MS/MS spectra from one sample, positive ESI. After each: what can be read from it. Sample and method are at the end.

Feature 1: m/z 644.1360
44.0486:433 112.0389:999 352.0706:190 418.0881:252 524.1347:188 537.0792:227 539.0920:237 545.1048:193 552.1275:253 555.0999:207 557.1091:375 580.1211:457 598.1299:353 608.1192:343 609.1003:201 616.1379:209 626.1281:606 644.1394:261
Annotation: Losses from the precursor: H2O to 626.1281, 2 H2O to 608.1192, CH2O2 to 598.1299, CH2O2 + H2O to 580.1211. Low-mass fragments fit 44.0486 C2H6N+. Ranked ion formulas (unconfirmed): C33H26NO13+, score 0.43. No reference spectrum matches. Observed at 137 s.

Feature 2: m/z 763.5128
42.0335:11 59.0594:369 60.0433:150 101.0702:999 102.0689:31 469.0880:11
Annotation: Low-mass fragments fit 101.0702 C4H9N2O+, 60.0433 C2H6NO+, 59.0594 C2H7N2+. No confident formula. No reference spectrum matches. Observed at 169 s.

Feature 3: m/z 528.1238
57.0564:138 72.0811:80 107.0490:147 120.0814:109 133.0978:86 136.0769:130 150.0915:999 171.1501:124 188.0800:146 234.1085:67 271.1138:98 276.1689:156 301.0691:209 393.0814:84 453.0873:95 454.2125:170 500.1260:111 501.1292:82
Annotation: Losses from the precursor: CO to 500.1260. Low-mass fragments fit 72.0811 C4H10N+. No confident formula. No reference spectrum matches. Observed at 151 s.

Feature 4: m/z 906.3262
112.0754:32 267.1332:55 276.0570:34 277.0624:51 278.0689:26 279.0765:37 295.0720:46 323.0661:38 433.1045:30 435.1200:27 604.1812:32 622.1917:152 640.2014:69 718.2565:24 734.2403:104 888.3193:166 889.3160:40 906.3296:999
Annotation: Losses from the precursor: H2O to 888.3193. No confident formula. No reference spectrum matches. Observed at 140 s.

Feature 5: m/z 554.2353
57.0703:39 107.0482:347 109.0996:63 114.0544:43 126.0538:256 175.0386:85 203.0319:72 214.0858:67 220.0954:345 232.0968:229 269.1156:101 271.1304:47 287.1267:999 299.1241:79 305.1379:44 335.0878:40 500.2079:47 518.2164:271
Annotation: Losses from the precursor: 2 H2O to 518.2164. Ranked ion formulas (unconfirmed): C30H36NO9+, score 0.50; C28H37NNaO9+, score 0.13. If C30H36NO9+: fragment formulas: 518.2164 C30H32NO7+, 500.2079 C30H30NO6+, 305.1379 C17H21O5+, 299.1241 C18H19O4+, 287.1267 C17H19O4+, 271.1304 C17H19O3+, 269.1156 C17H17O3+, 232.0968 C13H14NO3+, 220.0954 C12H14NO3+, 214.0858 C13H12NO2+, 203.0319 C11H7O4+, 175.0386 C10H7O3+, 126.0538 C6H8NO2+, 114.0544 C5H8NO2+, 109.0996 C8H13+, 107.0482 C7H7O+. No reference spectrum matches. Observed at 152 s.

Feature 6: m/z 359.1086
179.0498:7 207.9490:14 272.0582:9 310.1733:15 315.1049:9 323.0874:24 340.8884:6 341.0981:546[C17H18NaO6+] 341.3927:8 341.7952:10 342.0699:14 359.1081:999[C17H20NaO7+ precursor]
Annotation: C17H20NaO7+; most likely C17H20O7 as [M+Na]+. No structure assigned. This ion alone may not settle the call. Observed at 131 s.

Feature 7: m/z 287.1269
41.0372:207[C3H5+] 55.0164:348[C3H3O+] 55.0538:999[C4H7+] 67.0529:660[C5H7+] 68.9960:335[C3HO2+] 77.0374:386[C6H5+] 79.0534:336[C6H7+] 91.0539:743[C7H7+] 102.0447:311 105.0324:304[C7H5O+] 105.0685:252[C8H9+] 115.0535:371[C9H7+] 119.0484:483[C8H7O+] 131.0488:399[C9H7O+] 147.0431:250[C9H7O2+] 163.0375:227[C9H7O3+] 171.0424:281[C11H7O2+] 175.0378:320[C10H7O3+]
Annotation: Composition C17H19O4+; not identified further. A better scan would help confirm this. Observed at 125 s.

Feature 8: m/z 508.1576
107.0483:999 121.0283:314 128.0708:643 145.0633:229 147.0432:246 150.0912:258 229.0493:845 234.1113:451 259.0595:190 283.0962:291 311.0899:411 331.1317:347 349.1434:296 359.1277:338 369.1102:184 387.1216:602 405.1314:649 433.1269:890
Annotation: Likely metal adduct ion. Observed at 141 s.

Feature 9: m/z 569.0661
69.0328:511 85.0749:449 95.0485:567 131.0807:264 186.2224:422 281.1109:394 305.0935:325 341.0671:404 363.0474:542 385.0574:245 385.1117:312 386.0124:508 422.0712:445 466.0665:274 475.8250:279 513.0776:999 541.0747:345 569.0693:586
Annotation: Losses from the precursor: CO to 541.0747. Low-mass fragments fit 85.0749 C4H9N2+. No confident formula. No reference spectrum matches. Observed at 147 s.

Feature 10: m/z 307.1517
55.0541:666[C4H7+] 67.0536:275[C5H7+] 69.0686:521[C5H9+] 91.0538:286[C7H7+] 127.0524:161[C10H7+] 135.0433:232[C8H7O2+] 147.0428:175[C9H7O2+] 157.0266:212 159.0426:140[C10H7O2+] 163.0378:200[C9H7O3+] 173.0228:347 175.0381:999[C10H7O3+] 187.0381:486 188.0422:144 189.0532:178[C11H9O3+] 191.0328:295[C10H7O4+] 201.0511:154 289.1423:206[C17H21O4+]
Annotation: C17H23O5+; most likely C17H22O5 as [M+H]+. No structure assigned. A better scan would help confirm this. Observed at 187 s.
Chance of each structure for C17H22O5 [M+H]+: 14% CCCCCCCC1CC2=CC(=O)C(C(=O)O)=C(O)C2=CO1 | 86% other

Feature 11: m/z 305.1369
67.0532:62[C5H7+] 81.0689:35 95.0848:60[C7H11+] 99.0803:33 121.0249:31 175.0379:243[C10H7O3+] 187.0379:106[C11H7O3+] 189.0532:117[C11H9O3+] 191.0337:36 199.0376:41 201.0509:32 213.0517:34 227.0703:94[C14H11O3+] 241.1202:70[C16H17O2+] 243.1344:33 269.1148:108[C17H17O3+] 287.1263:999[C17H19O4+] 288.1306:38
Annotation: Best ion formula, uncertain: C17H21O5+. This ion alone may not settle the call. Observed at 125 s.

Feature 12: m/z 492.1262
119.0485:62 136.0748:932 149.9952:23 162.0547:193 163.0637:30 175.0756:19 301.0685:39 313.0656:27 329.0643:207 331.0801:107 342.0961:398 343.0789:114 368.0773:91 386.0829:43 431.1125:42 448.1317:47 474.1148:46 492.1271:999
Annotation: Ranked ion formulas (unconfirmed): C26H22NO9+, score 0.50; C21H22N3O11+, score 0.23; C30H22NO4S+, score 0.11. Top candidate: [M+H]+ of C26H21NO9. If C26H22NO9+: fragment formulas: 474.1148 C26H20NO8+, 431.1125 C25H19O7+, 386.0829 C19H16NO8+, 368.0773 C19H14NO7+, 343.0789 C18H15O7+, 342.0961 C18H16NO6+, 331.0801 C17H15O7+, 329.0643 C17H13O7+, 301.0685 C16H13O6+, 162.0547 C9H8NO2+, 136.0748 C8H10NO+, 119.0485 C8H7O+. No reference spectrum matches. Observed at 145 s.

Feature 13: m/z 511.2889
72.0809:35[C4H10N+] 89.0678:13 103.0519:28 120.0802:58[C8H10N+] 133.0867:17 171.1461:78 199.1429:78[C10H19N2O2+] 247.1410:54 265.1536:62[C14H21N2O3+] 301.1931:23 313.1526:676 313.3764:11 346.2110:160[C19H28N3O3+] 347.2095:15 412.2175:28[C23H30N3O4+] 422.3520:21 470.8913:13 511.2894:999[C28H39N4O5+ precursor]
Annotation: C28H39N4O5+; most likely C28H38N4O5 as [M+H]+. No structure assigned. A better scan would help confirm this. Observed at 161 s.
Chance of each structure for C28H38N4O5 [M+H]+: 30% Bilaid A, CC(C)C(NC(=O)C(N)Cc1ccccc1)C(=O)NC(C(=O)NC(Cc1ccccc1)C(=O)O)C(C)C | 4% CC(C)C(N)C(=O)NC(C(=O)NC(Cc1ccccc1)C(=O)NC(Cc1ccccc1)C(=O)O)C(C)C (in silico) | 66% other

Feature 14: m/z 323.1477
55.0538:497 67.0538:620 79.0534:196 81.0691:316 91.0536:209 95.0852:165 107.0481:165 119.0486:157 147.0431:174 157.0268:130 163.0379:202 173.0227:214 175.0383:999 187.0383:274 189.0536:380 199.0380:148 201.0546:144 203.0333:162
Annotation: Likely metal adduct ion. Observed at 130 s.

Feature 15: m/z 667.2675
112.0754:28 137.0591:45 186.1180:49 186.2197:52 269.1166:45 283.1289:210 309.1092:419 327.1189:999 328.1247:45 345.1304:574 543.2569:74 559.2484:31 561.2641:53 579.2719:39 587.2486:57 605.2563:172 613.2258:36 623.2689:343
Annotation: No confident formula. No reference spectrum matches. Observed at 125 s.

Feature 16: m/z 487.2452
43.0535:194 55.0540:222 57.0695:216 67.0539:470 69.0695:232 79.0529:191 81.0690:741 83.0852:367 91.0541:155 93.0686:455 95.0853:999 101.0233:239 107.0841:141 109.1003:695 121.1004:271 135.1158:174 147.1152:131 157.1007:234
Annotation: Low-mass fragments fit 83.0852 C6H11+, 69.0695 C5H9+, 57.0695 C4H9+, 55.0540 C4H7+, 43.0535 C3H7+. Ranked ion formulas (unconfirmed): C31H35O5+, score 0.14. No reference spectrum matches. Observed at 156 s.

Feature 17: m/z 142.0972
42.0328:999[C2H4N+] 42.1512:58 43.0172:385[C2H3O+] 59.0604:201[C2H7N2+]
Annotation: C6H12N3O+; most likely C6H11N3O as [M+H]+. No structure assigned. Observed at 165 s.

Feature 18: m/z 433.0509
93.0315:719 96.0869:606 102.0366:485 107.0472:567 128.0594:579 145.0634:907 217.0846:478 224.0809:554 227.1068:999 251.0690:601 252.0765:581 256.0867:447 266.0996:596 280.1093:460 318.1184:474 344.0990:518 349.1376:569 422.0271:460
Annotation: Composition C21H14NaO9+; not identified further. This ion alone may not settle the call. Some main peaks are unassigned, so the spectrum may be mixed. Observed at 139 s.

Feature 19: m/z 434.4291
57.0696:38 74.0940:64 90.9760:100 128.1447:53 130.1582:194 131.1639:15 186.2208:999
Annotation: Low-mass fragments fit 130.1582 C8H20N+, 128.1447 C8H18N+. No confident formula. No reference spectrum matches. Observed at 189 s.

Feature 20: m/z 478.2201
93.0690:124[C7H9+] 137.0594:91[C8H9O2+] 159.1163:94[C12H15+] 171.1154:160[C13H15+] 185.0956:118[C13H13O+] 199.1111:999[C14H15O+] 201.1259:121[C14H17O+] 210.1032:89 213.1011:121 214.1047:111[C10H16NO4+] 217.1212:88[C14H17O2+] 227.1061:991[C15H15O2+] 234.1118:488[C13H16NO3+] 245.1167:340[C15H17O3+] 271.1063:117 272.1095:189[C12H18NO6+] 398.1669:75 460.1679:92
Annotation: C28H32NO6+; most likely C28H31NO6 as [M+H]+. No structure assigned. A better scan would help confirm this. Observed at 154 s.

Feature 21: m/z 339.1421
55.0542:393[C4H7+] 67.0535:536[C5H7+] 81.0690:125[C6H9+] 93.0704:156[C7H9+] 95.0852:999[C7H11+] 159.0422:151[C10H7O2+] 163.0024:117 173.0227:330 173.0591:127[C11H9O2+] 175.0384:583[C10H7O3+] 189.0167:294 189.0539:170[C11H9O3+] 203.0351:343 213.0554:145 215.0301:149 217.0492:193 225.0550:118[C14H9O3+] 285.1090:154[C17H17O4+]
Annotation: C17H23O7+; most likely C17H22O7 as [M+H]+. No structure assigned. Observed at 149 s.

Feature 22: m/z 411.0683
177.0524:38 187.2248:50 205.0484:355[C11H9O4+] 231.0260:24 233.0437:469[C12H9O5+] 309.0749:73[C18H13O5+] 327.0868:38 337.0709:130[C19H13O6+] 347.0551:23 349.0718:28 355.0791:115[C19H15O7+] 365.0645:381[C20H13O7+] 367.0775:113[C20H15O7+] 375.0513:49[C21H11O7+] 383.0746:350[C20H15O8+] 393.0589:999[C21H13O8+] 394.0617:27 411.0695:710[C21H15O9+ precursor]
Annotation: C21H15O9+; most likely C21H14O9 as [M+H]+. No structure assigned. Observed at 134 s.

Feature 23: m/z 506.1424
107.0486:92[C7H7O+] 148.0748:75[C9H10NO+] 150.0904:999[C9H12NO+] 176.0688:30 232.0963:88[C13H14NO3+] 234.1111:40 257.0435:34 301.0685:41[C16H13O6+] 329.0655:98[C17H13O7+] 356.1125:576[C19H18NO6+] 382.0917:33 431.1113:288[C25H19O7+] 449.1237:38 460.1392:33 462.1531:126[C26H24NO7+] 478.1490:43[C26H24NO8+] 488.1322:56[C27H22NO8+] 506.1418:314[C27H24NO9+ precursor]
Annotation: Best ion formula, uncertain: C27H24NO9+. Observed at 152 s.

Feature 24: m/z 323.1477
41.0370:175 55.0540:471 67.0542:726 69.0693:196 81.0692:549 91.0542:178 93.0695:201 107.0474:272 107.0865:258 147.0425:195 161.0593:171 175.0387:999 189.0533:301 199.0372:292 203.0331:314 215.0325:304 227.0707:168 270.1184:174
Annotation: Likely metal adduct ion. Observed at 186 s.

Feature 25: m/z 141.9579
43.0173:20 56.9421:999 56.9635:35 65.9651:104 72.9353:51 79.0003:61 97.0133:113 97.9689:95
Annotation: Likely inorganic or metal-containing ion. Observed at 123 s.

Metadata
Sample origin: Penicillium atrosanguineum
Mass spectrometer: 6545 Q-TOF LC/MS
Sample: extract: methanol 1:1; time: 11 days; strain: 34669; genotype: wild type; medium: YES
Title: Phoenicin switch: Penicillium atrosanguineum on various growth media dataset 2
